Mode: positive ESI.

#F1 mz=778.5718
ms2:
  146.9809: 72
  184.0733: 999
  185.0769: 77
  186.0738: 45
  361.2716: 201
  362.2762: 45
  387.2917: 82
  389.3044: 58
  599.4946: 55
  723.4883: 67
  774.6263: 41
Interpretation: Ion C45H81NO7P+, likely [M+H]+ of C45H80NO7P; structure open. Elutes at 10.8 min.
Annotated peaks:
  389.3044 C25H41O3+
  361.2716 C23H37O3+

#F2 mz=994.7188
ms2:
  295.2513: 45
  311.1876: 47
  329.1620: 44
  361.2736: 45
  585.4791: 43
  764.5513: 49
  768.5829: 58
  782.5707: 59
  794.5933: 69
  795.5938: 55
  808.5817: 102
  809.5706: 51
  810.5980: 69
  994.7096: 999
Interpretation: Best ion formula, uncertain: C54H101NNaO13+. Likely class: Sphingolipids. Another ion of the same compound would help confirm this. Elutes at 10.8 min.
Annotated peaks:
  994.7096 precursor
  794.5933 C42H84NO12+
  782.5707 C42H81NNaO10+
  768.5829 C40H82NO12+
  764.5513 C40H78NO12+
  361.2736 C23H37O3+
  329.1620 C19H23NO4+•
  311.1876 C20H25NO2+•

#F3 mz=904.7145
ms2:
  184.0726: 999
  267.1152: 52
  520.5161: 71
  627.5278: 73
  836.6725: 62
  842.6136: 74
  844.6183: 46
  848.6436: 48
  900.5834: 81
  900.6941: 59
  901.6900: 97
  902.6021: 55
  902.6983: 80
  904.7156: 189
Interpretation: Likely the lipid PC O-46:6 (C54H98NO7P, [M+H]+). Elutes at 10.9 min.
Annotated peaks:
  904.7156 precursor
  267.1152 C21H15+

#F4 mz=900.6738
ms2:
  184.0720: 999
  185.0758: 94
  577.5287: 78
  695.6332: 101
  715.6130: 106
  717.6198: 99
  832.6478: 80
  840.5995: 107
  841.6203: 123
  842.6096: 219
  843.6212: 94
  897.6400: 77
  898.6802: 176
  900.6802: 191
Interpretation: Best ion formula, uncertain: C52H96NNaO7P+. Another ion of the same compound would help confirm this. Elutes at 10.9 min.
Annotated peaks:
  900.6802 precursor
  843.6212 C49H89NaO7P+ loss of C3H7N
  842.6096 C49H88NaO7P+•
  695.6332 C47H83O3+

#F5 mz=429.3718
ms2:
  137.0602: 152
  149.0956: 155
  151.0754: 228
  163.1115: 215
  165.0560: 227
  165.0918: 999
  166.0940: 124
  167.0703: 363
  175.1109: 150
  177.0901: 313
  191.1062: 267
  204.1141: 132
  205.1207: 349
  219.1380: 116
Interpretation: Best ion formula, uncertain: C29H49O2+. Elutes at 11.0 min.
Ranked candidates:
  Cc1c(C)c2c(c(C)c1O)C=CC(C)(CCCC(C)CCCC(C)CCCC(C)C)O2 as [M+H]+, p=30%
  Tocopherylquinone, CC1=C(C)C(=O)C(CCC(C)(O)CCCC(C)CCCC(C)CCCC(C)C)=C(C)C1=O as [M+H-H2O]+, p=7%
  not listed, p=63%
Annotated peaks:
  219.1380 C14H19O2+
  205.1207 C13H17O2+
  204.1141 C13H16O2+•
  191.1062 C12H15O2+
  177.0901 C11H13O2+
  175.1109 C12H15O+
  163.1115 C11H15O+
  151.0754 C9H11O2+
  149.0956 C10H13O+
  137.0602 C8H9O2+

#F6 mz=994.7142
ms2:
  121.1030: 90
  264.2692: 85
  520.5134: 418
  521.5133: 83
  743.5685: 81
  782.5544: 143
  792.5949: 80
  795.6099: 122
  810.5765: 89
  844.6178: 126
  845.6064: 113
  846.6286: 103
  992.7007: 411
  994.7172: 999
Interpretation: The ion is C54H101NNaO13+. Another ion of the same compound would help confirm this. Elutes at 11.1 min.

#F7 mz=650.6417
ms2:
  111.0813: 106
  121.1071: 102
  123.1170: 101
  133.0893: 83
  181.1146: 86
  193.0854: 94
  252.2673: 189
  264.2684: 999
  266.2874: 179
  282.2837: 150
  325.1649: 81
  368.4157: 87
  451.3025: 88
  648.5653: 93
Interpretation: Ion C42H84NO3+, likely [M+H]+ of C42H83NO3; structure open. Likely class: Sphingolipids. Elutes at 11.2 min.
Annotated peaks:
  264.2684 C18H34N+
  252.2673 C17H34N+
  123.1170 C9H15+

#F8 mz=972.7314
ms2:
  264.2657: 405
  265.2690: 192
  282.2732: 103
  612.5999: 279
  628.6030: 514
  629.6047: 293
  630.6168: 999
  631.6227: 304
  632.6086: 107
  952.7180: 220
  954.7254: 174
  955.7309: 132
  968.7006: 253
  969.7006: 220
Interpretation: Likely the lipid Hex2Cer 42:2;O2 (C54H101NO13, [M+H]+). Elutes at 11.2 min.
Annotated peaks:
  955.7309 C54H101NO12+•
  954.7254 C54H100NO12+ loss of H2O
  630.6168 C42H80NO2+
  629.6047 C39H81O5+
  628.6030 C42H78NO2+

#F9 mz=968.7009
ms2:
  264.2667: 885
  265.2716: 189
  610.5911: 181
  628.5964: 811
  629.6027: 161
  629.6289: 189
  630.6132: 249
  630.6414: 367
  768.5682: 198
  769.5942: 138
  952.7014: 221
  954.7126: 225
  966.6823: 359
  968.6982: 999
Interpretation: Tentatively the lipid Hex2Cer 42:4;O2 (C54H97NO13, [M+H]+). Elutes at 11.2 min.
Annotated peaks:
  968.6982 precursor
  768.5682 C44H80O10+•
  630.6132 C42H80NO2+
  610.5911 C42H76NO+
  264.2667 C18H34N+

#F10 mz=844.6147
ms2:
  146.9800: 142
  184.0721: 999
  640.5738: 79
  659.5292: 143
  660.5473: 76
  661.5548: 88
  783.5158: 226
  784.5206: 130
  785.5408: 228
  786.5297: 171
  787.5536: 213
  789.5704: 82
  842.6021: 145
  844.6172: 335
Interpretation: Best ion formula, uncertain: C48H88NNaO7P+. Likely class: Glycerophospholipids. Another ion of the same compound would help confirm this. Elutes at 11.3 min.
Annotated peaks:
  844.6172 precursor
  789.5704 C45H83NaO7P+ loss of C3H5N
  785.5408 C45H79NaO7P+ loss of C3H9N
  661.5548 C45H73O3+ loss of C3H15NNaO4P
  640.5738 C37H80NNaO3P+

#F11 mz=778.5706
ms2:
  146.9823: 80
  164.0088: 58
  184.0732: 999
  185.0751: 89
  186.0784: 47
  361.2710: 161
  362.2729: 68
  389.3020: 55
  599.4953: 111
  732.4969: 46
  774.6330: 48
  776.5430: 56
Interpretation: Best ion formula, uncertain: C45H81NO7P+. Elutes at 11.3 min.
Annotated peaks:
  389.3020 C25H41O3+
  361.2710 C23H37O3+

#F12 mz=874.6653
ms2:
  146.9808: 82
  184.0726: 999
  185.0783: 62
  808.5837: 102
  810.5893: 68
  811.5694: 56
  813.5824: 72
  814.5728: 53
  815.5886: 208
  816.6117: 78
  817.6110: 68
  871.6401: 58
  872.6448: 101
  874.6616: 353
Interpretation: Likely the lipid PC O-44:7 (C52H92NO7P, [M+H]+). Elutes at 11.3 min.
Annotated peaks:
  874.6616 precursor
  815.5886 C49H84O7P+ loss of C3H9N

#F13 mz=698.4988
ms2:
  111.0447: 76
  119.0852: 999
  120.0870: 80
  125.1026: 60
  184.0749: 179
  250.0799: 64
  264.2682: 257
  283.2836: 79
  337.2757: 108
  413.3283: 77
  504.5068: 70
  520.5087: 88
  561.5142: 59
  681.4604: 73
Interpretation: Best ion formula, uncertain: C42H68NO7+. A better scan would help confirm this. Elutes at 11.3 min.
Annotated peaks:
  337.2757 C24H35N+•
  264.2682 C18H34N+
  119.0852 C9H11+

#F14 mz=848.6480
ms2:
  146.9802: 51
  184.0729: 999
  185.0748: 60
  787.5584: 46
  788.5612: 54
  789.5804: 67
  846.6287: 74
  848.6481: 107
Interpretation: Tentatively the lipid PC O-42:6 (C50H90NO7P, [M+H]+). A better scan would help confirm this. Elutes at 11.3 min.
Annotated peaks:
  848.6481 precursor
  789.5804 C47H82O7P+ loss of C3H9N

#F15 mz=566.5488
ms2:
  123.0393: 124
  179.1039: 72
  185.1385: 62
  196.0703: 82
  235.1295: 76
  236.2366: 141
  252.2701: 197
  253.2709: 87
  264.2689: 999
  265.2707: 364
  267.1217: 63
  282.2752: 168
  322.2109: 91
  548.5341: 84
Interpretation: Likely the lipid Cer 36:1;O2 (C36H71NO3, [M+H]+). Elutes at 11.3 min.
Annotated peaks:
  264.2689 C18H34N+
  236.2366 C16H30N+

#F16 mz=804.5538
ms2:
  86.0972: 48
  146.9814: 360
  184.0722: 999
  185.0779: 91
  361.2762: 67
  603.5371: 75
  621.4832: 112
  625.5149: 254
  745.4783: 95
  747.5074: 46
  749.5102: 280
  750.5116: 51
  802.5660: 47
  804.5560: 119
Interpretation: Ion C46H79NO8P+, likely [M+H]+ of C46H78NO8P; structure open. Likely class: Glycerophospholipids. A better scan would help confirm this. Elutes at 11.4 min.
Annotated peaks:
  804.5560 precursor
  749.5102 C43H74O8P+ loss of C3H5N
  745.4783 C43H70O8P+ loss of C3H9N

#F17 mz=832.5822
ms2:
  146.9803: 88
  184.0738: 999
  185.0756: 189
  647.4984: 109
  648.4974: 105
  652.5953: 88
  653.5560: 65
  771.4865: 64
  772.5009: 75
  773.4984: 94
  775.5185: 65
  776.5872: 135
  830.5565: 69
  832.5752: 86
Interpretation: The ion is C48H83NO8P+. Elutes at 11.4 min.

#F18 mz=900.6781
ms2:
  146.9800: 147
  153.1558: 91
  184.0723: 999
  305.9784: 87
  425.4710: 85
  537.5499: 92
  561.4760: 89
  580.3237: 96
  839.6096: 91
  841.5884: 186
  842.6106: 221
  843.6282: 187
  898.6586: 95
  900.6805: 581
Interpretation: Best ion formula, uncertain: C52H96NNaO7P+. Another ion of the same compound would help confirm this. Elutes at 11.4 min.
Annotated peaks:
  900.6805 precursor
  842.6106 C49H88NaO7P+•
  425.4710 C29H61O+

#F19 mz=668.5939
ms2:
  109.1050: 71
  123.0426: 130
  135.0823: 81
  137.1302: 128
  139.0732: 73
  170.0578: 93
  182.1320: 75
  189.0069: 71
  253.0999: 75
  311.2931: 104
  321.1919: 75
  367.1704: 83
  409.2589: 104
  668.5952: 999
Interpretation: The ion is C42H79NNaO3+. Another ion of the same compound would help confirm this. Elutes at 11.5 min.

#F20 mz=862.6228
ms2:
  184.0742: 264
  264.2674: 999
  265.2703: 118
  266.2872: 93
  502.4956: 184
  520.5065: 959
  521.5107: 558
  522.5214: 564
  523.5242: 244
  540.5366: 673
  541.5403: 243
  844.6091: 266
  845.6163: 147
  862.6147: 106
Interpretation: Tentatively the lipid Hex2Cer 34:1;O2 (C46H87NO13, [M+H]+). A better scan would help confirm this. Elutes at 11.6 min.
Annotated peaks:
  862.6147 precursor
  845.6163 C46H87NO12+•
  844.6091 C46H86NO12+ loss of H2O
  522.5214 C34H68NO2+
  520.5065 C34H66NO2+
  502.4956 C34H64NO+
  264.2674 C18H34N+

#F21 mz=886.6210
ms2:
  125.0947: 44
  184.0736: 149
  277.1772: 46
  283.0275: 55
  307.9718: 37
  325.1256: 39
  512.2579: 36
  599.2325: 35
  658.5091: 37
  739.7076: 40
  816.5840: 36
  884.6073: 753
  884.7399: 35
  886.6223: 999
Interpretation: The ion is C46H89NNaO13+. Another ion of the same compound would help confirm this. Elutes at 11.6 min.

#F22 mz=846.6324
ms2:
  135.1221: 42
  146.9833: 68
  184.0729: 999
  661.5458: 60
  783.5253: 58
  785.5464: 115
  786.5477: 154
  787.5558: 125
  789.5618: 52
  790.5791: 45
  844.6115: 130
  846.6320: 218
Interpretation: Tentatively the lipid PC O-42:7 (C50H88NO7P, [M+H]+). A better scan would help confirm this. Elutes at 11.6 min.
Annotated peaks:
  846.6320 precursor
  146.9833 C4H4O4P+

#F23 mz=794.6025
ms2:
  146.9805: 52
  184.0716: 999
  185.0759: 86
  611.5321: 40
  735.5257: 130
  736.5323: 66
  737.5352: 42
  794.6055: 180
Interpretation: The ion is C46H85NO7P+. Likely class: Glycerophospholipids. A better scan would help confirm this. Elutes at 11.7 min.

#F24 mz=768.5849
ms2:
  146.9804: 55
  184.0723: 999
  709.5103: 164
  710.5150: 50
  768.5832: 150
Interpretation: Best ion formula, uncertain: C44H83NO7P+. A better scan would help confirm this. Elutes at 11.7 min.

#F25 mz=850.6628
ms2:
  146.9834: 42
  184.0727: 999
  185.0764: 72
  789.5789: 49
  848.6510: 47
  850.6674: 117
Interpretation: Ion C50H93NO7P+, likely [M+H]+ of C50H92NO7P; structure open. Elutes at 11.7 min.
Annotated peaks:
  850.6674 precursor
  146.9834 C4H4O4P+

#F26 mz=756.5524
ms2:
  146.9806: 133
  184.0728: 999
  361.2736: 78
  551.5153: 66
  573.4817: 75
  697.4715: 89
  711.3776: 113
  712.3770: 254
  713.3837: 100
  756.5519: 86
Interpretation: Likely the lipid PC 34:3 (C42H78NO8P, [M+H]+). Elutes at 11.7 min.
Annotated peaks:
  756.5519 precursor
  551.5153 C39H67O+
  361.2736 C23H37O3+

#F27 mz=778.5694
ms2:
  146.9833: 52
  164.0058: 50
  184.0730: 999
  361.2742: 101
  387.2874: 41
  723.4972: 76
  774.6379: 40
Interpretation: Ion C45H81NO7P+, likely [M+H]+ of C45H80NO7P; structure open. Likely class: Glycerophospholipids. A better scan would help confirm this. Elutes at 11.7 min.
Annotated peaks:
  387.2874 C25H39O3+
  361.2742 C23H37O3+
  146.9833 C4H4O4P+

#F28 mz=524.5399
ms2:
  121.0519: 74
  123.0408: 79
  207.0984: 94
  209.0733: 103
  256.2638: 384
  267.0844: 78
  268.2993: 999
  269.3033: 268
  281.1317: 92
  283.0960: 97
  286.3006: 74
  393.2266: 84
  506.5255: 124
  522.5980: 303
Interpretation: Best ion formula, uncertain: C34H70NO2+. Elutes at 11.7 min.
Annotated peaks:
  506.5255 C34H68NO+ loss of H2O
  268.2993 C18H38N+
  256.2638 C16H34NO+

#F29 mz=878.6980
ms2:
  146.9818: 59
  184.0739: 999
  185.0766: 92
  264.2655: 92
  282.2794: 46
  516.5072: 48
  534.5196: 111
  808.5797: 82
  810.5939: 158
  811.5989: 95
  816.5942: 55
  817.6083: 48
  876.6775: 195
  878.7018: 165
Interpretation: Best ion formula, uncertain: C52H97NO7P+. Elutes at 11.7 min.

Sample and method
Species: Homo sapiens
Acquired on: maXis
Study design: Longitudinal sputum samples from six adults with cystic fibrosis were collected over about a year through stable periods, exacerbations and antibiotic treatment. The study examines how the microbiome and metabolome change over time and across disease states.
Sample metadata: material: sputum; clinical group: cystic fibrosis; extract: ethyl acetate and methanol; method: Bruker maXis Impact II, C18 reversed-phase LC-MS/MS
Project: Longitudinal CF Sputum Samples
Accession: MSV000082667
